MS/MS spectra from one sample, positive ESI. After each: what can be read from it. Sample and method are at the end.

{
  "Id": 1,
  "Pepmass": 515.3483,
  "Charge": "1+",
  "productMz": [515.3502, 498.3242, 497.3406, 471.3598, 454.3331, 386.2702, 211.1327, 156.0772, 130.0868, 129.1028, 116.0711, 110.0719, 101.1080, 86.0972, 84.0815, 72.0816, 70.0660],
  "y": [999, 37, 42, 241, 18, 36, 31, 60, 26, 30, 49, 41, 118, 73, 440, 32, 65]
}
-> Best ion formula, uncertain: C30H47N2O5+. Confidence 0.83. Eluted at 613 s.
Assigned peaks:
- 70.0660: C4H8N+
- 72.0816: C4H10N+
- 84.0815: C5H10N+
- 86.0972: C5H12N+
- 101.1080: C5H13N2+
- 116.0711: C5H10NO2+
- 129.1028: C6H13N2O+
- 130.0868: C6H12NO2+
- 386.2702: C24H36NO3+
- 454.3331: C29H44NO3+ (loss of CH3NO2)
- 471.3598: C29H47N2O3+ (loss of CO2)
- 497.3406: C30H45N2O4+ (loss of H2O)
- 498.3242: C30H44NO5+ (loss of NH3)
- 515.3502: C30H47N2O5+ (precursor)

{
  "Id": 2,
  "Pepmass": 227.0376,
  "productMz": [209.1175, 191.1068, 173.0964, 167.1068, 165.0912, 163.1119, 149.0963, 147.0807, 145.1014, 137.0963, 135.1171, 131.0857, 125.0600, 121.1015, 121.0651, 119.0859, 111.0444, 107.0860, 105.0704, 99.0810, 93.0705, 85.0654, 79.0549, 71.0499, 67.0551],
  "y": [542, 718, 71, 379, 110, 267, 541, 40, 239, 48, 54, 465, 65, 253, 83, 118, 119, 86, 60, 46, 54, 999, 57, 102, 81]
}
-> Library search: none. No formula scored well. Low-mass fragments fit 131.0857 C10H11+, 119.0859 C9H11+, 107.0860 C8H11+, 105.0704 C8H9+, 93.0705 C7H9+, 85.0654 C5H9O+, 79.0549 C6H7+, 71.0499 C4H7O+, 67.0551 C5H7+. Eluted at 613 s.

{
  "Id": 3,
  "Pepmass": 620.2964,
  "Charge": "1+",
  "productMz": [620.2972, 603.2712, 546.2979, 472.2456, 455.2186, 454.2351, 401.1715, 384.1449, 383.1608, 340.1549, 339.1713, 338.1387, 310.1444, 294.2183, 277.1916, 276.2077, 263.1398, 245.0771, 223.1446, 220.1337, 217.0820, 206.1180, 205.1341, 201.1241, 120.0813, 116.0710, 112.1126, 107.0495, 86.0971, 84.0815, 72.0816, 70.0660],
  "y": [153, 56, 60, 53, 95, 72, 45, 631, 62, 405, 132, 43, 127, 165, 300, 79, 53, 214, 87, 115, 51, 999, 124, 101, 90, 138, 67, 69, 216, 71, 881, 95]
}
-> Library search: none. Ranked ion formulas (unconfirmed): C34H42N3O8+ (score 0.15, explains 100%). Low-mass fragments fit 120.0813 C8H10N+, 116.0710 C5H10NO2+, 112.1126 C7H14N+, 86.0971 C5H12N+, 84.0815 C5H10N+, 72.0816 C4H10N+, 70.0660 C4H8N+. Eluted at 615 s.

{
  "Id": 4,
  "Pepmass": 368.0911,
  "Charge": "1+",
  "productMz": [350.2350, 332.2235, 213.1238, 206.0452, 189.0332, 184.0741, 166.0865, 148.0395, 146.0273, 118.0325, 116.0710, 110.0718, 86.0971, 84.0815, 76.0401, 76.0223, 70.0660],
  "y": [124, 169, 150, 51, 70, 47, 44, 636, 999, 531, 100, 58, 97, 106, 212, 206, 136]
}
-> Likely formula C15H17N3O6S ([M+H]+, ion C15H18N3O6S+). Confidence 0.71. Eluted at 616 s.
Candidates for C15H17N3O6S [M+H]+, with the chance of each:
- CC(=O)NC(CSC(=O)c1ccccc1NC=O)C(=O)NCC(=O)O (in silico), p=0.12
- other, p=0.88
Assigned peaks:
- 70.0660: C4H8N+
- 76.0223: C2H6NS+
- 76.0401: C2H6NO2+
- 84.0815: C5H10N+
- 86.0971: C5H12N+
- 110.0718: C5H8N3+
- 116.0710: C5H10NO2+
- 118.0325: C4H8NOS+
- 146.0273: C5H8NO2S+
- 148.0395: C8H6NO2+
- 166.0865: C9H12NO2+
- 189.0332: C6H9N2O3S+
- 206.0452: C10H8NO4+

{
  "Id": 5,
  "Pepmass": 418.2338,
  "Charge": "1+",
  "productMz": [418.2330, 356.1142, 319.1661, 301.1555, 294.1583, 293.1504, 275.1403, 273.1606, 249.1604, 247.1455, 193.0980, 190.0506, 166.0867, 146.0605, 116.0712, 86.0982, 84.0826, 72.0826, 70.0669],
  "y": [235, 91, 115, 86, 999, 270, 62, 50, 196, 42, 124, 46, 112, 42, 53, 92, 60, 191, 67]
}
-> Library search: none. Ranked ion formulas (unconfirmed): C22H32N3O5+ (score 0.64, explains 73%). Top candidate: [M+H]+ of C22H31N3O5. Assuming C22H32N3O5+: fragment formulas: 319.1661 C17H23N2O4+, 301.1555 C17H21N2O3+, 293.1504 C15H21N2O4+, 275.1403 C15H19N2O3+, 273.1606 C16H21N2O2+, 249.1604 C14H21N2O2+, 247.1455 C14H19N2O2+, 193.0980 C10H13N2O2+, 190.0506 C10H8NO3+, 166.0867 C9H12NO2+, 146.0605 C9H8NO+, 116.0712 C5H10NO2+. Eluted at 617 s.

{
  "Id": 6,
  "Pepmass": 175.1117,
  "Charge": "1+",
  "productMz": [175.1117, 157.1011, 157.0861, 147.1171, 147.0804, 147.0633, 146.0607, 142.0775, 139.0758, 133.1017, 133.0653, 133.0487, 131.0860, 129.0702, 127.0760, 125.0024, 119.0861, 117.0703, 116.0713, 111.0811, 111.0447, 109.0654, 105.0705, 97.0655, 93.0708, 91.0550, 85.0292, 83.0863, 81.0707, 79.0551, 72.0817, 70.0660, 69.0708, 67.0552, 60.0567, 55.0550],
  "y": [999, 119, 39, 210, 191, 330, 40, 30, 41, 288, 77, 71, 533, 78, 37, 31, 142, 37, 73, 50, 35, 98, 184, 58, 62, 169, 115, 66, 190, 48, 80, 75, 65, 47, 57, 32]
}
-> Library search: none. No formula scored well. Losses from the precursor: H2O to 157.1011, CO to 147.1171, C2H4 to 147.0804, C2H2O to 133.1017. Low-mass fragments fit 157.1011 C12H13+, 147.1171 C11H15+, 133.1017 C10H13+, 131.0860 C10H11+, 129.0702 C10H9+, 119.0861 C9H11+, 117.0703 C9H9+, 111.0811 C7H11O+, 109.0654 C7H9O+, 105.0705 C8H9+, 97.0655 C6H9O+, 93.0708 C7H9+, 91.0550 C7H7+, 83.0863 C6H11+, 81.0707 C6H9+, 79.0551 C6H7+, 69.0708 C5H9+, 67.0552 C5H7+, 55.0550 C4H7+. Eluted at 617 s.

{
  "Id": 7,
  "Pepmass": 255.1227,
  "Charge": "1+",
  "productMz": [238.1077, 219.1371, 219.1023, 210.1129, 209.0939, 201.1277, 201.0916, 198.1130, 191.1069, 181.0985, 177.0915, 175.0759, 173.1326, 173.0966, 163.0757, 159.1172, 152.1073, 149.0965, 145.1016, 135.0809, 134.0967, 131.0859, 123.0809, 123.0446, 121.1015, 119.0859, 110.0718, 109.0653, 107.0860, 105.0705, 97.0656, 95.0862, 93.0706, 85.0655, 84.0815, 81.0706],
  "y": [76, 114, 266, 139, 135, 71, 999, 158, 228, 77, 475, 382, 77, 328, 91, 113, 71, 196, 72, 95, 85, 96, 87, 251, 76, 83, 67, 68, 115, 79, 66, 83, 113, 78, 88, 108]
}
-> Likely formula C13H18O5 ([M+H]+, ion C13H19O5+). A better scan would help confirm this. Confidence 0.76. Eluted at 618 s.
Assigned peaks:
- 81.0706: C6H9+
- 85.0655: C5H9O+
- 93.0706: C7H9+
- 95.0862: C7H11+
- 97.0656: C6H9O+
- 105.0705: C8H9+
- 107.0860: C8H11+
- 109.0653: C7H9O+
- 119.0859: C9H11+
- 121.1015: C9H13+
- 123.0446: C7H7O2+
- 123.0809: C8H11O+
- 131.0859: C10H11+
- 135.0809: C9H11O+
- 145.1016: C11H13+
- 149.0965: C10H13O+
- 159.1172: C12H15+ (loss of CH4O5)
- 163.0757: C10H11O2+ (loss of C3H8O3)
- 173.0966: C12H13O+ (loss of CH6O4)
- 175.0759: C11H11O2+ (loss of C2H8O3)
- 177.0915: C11H13O2+ (loss of C2H6O3)
- 191.1069: C12H15O2+ (loss of CH2O2 + H2O)
- 201.0916: C13H13O2+ (loss of 3 H2O)
- 219.1023: C13H15O3+ (loss of 2 H2O)

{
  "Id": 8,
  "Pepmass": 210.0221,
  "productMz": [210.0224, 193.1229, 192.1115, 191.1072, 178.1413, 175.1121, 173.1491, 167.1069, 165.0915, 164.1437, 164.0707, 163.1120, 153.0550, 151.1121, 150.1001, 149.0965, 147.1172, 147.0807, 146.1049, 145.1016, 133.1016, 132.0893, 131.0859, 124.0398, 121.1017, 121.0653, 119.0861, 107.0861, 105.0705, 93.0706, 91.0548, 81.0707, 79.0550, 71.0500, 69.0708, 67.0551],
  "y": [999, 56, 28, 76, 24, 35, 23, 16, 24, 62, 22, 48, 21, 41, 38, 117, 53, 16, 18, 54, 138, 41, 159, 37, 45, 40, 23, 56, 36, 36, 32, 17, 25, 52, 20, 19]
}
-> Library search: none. No formula scored well. Low-mass fragments fit 91.0548 C7H7+, 79.0550 C6H7+, 67.0551 C5H7+. Eluted at 618 s.

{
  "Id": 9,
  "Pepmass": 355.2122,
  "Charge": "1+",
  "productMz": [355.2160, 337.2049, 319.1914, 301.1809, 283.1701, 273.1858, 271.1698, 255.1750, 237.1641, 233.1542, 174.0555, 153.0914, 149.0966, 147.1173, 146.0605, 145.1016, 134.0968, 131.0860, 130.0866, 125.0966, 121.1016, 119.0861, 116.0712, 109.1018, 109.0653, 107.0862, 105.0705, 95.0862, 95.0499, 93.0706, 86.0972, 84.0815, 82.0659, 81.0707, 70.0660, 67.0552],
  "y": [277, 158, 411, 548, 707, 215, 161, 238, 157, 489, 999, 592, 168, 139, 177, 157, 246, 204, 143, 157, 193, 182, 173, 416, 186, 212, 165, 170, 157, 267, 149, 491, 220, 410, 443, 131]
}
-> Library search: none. No formula scored well. Losses from the precursor: 2 H2O to 319.1914, 3 H2O to 301.1809. Low-mass fragments fit 147.1173 C11H15+, 145.1016 C11H13+, 134.0968 C9H12N+, 131.0860 C10H11+, 125.0966 C8H13O+, 121.1016 C9H13+, 119.0861 C9H11+, 116.0712 C5H10NO2+, 109.1018 C8H13+, 109.0653 C7H9O+, 107.0862 C8H11+, 105.0705 C8H9+, 95.0862 C7H11+, 95.0499 C6H7O+, 93.0706 C7H9+, 86.0972 C5H12N+, 84.0815 C5H10N+, 82.0659 C5H8N+, 81.0707 C6H9+, 70.0660 C4H8N+, 67.0552 C5H7+. Eluted at 619 s.

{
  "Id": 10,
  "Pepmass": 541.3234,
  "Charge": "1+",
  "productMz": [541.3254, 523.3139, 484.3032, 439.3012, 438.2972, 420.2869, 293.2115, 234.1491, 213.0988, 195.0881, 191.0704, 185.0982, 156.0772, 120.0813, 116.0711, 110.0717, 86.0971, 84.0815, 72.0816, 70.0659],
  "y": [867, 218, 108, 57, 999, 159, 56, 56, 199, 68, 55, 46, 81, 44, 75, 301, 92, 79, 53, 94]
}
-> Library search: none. Ranked ion formulas (unconfirmed): C26H45N4O8+ (score 0.50, explains 97%). Top candidate: [M+H]+ of C26H44N4O8. Assuming C26H45N4O8+: peaks explained: 523.3139 C26H43N4O7+, 484.3032 C24H42N3O7+, 438.2972 C23H40N3O5+, 420.2869 C23H38N3O4+, 293.2115 C18H29O3+, 234.1491 C14H20NO2+, 191.0704 C11H11O3+, 156.0772 C6H10N3O2+, 120.0813 C8H10N+, 116.0711 C5H10NO2+, 110.0717 C5H8N3+, 86.0971 C5H12N+, 84.0815 C5H10N+, 72.0816 C4H10N+, 70.0659 C4H8N+. Losses from the precursor: H2O to 523.3139. Eluted at 619 s.

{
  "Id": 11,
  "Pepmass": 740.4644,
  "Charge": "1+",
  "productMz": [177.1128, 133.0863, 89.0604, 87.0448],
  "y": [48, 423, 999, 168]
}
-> Likely HO-PEG16-OH, OCCOCCOCCOCCOCCOCCOCCOCCOCCOCCOCCOCCOCCOCCOCCOCCO (C32H66O17, [M+NH4]+). Confidence 0.83. Eluted at 620 s.
Candidates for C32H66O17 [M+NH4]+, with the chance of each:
- HO-PEG16-OH, OCCOCCOCCOCCOCCOCCOCCOCCOCCOCCOCCOCCOCCOCCOCCOCCO, p=0.83
- other, p=0.17
Assigned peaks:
- 87.0448: C4H7O2+
- 89.0604: C4H9O2+ (piece *CCOCCO)
- 133.0863: C6H13O3+ (piece *CCOCCOCCO)
- 177.1128: C8H17O4+ (piece *CCOCCOCCOCCO)

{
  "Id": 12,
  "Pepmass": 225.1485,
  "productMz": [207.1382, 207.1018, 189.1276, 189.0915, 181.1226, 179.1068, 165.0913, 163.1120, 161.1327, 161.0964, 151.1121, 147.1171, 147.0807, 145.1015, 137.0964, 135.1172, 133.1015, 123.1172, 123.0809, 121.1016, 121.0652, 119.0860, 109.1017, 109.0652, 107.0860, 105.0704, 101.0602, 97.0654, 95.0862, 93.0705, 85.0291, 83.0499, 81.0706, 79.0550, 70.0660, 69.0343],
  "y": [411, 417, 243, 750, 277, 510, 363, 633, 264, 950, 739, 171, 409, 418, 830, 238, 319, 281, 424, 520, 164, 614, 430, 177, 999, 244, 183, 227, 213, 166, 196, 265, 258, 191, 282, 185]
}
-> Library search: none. No formula scored well. Losses from the precursor: H2O to 207.1382, 2 H2O to 189.1276, C2H6O to 179.1068, CH2O2 + H2O to 161.1327. Low-mass fragments fit 161.1327 C12H17+, 147.1171 C11H15+, 135.1172 C10H15+, 133.1015 C10H13+, 123.1172 C9H15+, 121.1016 C9H13+, 119.0860 C9H11+, 109.1017 C8H13+, 107.0860 C8H11+, 105.0704 C8H9+, 101.0602 C5H9O2+, 97.0654 C6H9O+, 95.0862 C7H11+, 93.0705 C7H9+, 85.0291 C4H5O2+, 83.0499 C5H7O+, 81.0706 C6H9+, 79.0550 C6H7+, 69.0343 C4H5O+. Eluted at 621 s.

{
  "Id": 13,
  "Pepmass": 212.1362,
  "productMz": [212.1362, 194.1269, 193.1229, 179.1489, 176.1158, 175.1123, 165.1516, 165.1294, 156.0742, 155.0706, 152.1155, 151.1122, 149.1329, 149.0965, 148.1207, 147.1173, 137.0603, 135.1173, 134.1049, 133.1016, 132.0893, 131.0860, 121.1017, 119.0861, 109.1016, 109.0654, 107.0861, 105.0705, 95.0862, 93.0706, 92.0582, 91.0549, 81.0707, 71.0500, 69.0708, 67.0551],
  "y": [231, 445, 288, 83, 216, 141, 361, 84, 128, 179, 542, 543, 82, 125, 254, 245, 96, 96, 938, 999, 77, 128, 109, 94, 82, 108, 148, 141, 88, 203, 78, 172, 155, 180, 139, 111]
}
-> Likely Jasmonic acid, CCC=CCC1C(=O)CCC1CC(=O)O (C12H18O3, [M+H]+). What was isolated is the M+1 isotope of that ion. Confidence 0.78. Eluted at 621 s.

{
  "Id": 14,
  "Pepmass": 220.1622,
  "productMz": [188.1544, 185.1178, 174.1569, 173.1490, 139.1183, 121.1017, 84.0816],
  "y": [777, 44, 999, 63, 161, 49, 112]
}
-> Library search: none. No formula scored well. Losses from the precursor: CH2O2 to 174.1569. Eluted at 622 s.

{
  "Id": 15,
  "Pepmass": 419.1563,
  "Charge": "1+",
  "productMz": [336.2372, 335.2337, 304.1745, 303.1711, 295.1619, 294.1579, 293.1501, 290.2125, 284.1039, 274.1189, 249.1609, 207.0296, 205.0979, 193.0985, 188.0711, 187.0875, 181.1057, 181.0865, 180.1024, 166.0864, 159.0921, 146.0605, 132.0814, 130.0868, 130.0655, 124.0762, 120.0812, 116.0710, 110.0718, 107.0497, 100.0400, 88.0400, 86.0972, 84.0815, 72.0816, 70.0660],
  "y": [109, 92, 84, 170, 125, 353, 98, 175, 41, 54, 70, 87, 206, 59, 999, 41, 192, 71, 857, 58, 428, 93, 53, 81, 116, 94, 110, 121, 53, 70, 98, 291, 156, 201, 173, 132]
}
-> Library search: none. Ranked ion formulas (unconfirmed): C19H23N4O7+ (score 0.38, explains 88%). Low-mass fragments fit 159.0921 C10H11N2+, 132.0814 C9H10N+, 130.0655 C9H8N+, 120.0812 C8H10N+, 116.0710 C5H10NO2+, 110.0718 C5H8N3+, 107.0497 C7H7O+, 100.0400 C4H6NO2+, 88.0400 C3H6NO2+, 86.0972 C5H12N+, 84.0815 C5H10N+, 72.0816 C4H10N+, 70.0660 C4H8N+. Eluted at 622 s.

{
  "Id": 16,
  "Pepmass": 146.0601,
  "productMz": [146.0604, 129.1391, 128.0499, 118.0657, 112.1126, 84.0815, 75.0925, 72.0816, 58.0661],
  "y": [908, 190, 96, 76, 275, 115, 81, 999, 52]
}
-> Best ion formula, uncertain: C9H8NO+. Much of the strong signal is not assigned to this ion. Eluted at 622 s.

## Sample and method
Organism: Mus musculus
Acquired on: Q-Exactive
Study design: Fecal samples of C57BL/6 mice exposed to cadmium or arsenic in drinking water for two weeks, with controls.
Material: feces
Medium: drinking water
Time: 2 weeks exposure
Strain: C57BL/6
Method: nanoLC Q-Exactive positive DDA
Title: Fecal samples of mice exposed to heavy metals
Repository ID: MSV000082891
